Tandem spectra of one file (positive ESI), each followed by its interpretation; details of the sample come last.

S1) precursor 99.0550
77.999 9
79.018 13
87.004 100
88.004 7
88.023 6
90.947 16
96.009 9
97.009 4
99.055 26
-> The ion is C4H7N2O+. A better scan would help confirm this. Some main peaks are unassigned, so the spectrum may be mixed. RT = 85 s

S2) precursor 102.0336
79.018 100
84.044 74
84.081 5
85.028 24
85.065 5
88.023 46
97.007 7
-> No confident match or formula. RT = 89 s

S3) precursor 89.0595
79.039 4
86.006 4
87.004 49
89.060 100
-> The ion is C4H9O2+. A better scan would help confirm this. RT = 84 s

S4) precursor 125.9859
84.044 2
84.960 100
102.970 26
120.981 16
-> Reads as calcium adduct ion (CaC3H4NO2+). Estimated probability 0.65. RT = 88 s

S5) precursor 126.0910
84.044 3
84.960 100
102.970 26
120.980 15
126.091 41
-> The ion is C7H12NO+. A better scan would help confirm this. Some main peaks are unassigned, so the spectrum may be mixed. RT = 88 s

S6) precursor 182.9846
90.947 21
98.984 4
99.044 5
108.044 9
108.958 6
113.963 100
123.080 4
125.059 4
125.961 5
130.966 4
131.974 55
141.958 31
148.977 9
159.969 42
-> Reads as iron adduct ion (FeC5H7N2O2+). Estimated probability 0.91. RT = 84 s

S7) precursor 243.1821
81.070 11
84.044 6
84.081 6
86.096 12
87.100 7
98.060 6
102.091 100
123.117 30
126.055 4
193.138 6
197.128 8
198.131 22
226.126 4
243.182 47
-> Small ions: 123.117 C9H15+, 102.091 C5H12NO+, 98.060 C5H8NO+, 86.096 C5H12N+, 84.081 C5H10N+, 84.044 C4H6NO+, 81.070 C6H9+. RT = 83 s

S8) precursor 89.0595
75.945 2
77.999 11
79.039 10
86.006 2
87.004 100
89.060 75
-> Ion formula probably C4H9O2+. A better scan would help confirm this. RT = 90 s

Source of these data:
Organism: Homo sapiens
MS platform: Q Exactive
Preparation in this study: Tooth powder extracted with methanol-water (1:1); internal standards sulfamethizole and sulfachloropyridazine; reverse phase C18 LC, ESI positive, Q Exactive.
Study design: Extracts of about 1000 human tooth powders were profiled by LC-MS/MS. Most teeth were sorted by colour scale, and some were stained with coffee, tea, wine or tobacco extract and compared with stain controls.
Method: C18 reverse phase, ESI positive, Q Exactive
Extract: methanol-water (1:1)
Clinical group: no disease reported
Material: tooth powder
Title: phase2 1000 teeth
Repository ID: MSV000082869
